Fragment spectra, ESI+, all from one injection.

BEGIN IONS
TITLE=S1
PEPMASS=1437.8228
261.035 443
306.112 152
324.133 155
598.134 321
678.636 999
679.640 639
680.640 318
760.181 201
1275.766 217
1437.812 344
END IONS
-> Losses from the precursor: C6H10O5 to 1275.766. tR 583 s.

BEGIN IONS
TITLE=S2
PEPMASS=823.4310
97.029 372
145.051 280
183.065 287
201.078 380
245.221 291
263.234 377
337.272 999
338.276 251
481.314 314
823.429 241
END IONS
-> Fragments with one fitting formula: 97.029 C5H5O2+. tR 475 s.

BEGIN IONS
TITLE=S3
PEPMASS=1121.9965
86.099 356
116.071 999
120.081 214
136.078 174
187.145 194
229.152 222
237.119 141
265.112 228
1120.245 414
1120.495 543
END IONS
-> Fragments with one fitting formula: 120.081 C8H10N+, 116.071 C5H10NO2+. tR 419 s.

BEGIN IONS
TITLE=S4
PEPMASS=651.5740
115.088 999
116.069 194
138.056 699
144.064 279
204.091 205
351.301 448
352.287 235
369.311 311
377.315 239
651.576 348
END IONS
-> Not annotated. tR 681 s.

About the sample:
Organism: Solanum tuberosum
MS platform: maXis Impact
Study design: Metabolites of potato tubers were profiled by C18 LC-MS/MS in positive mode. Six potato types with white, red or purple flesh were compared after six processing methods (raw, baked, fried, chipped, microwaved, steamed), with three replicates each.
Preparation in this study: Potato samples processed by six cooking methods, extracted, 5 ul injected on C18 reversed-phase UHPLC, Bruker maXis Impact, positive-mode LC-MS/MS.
Flesh color: Red
Strain: All Red
Treatment: raw (unprocessed)
Material: potato tuber
Method: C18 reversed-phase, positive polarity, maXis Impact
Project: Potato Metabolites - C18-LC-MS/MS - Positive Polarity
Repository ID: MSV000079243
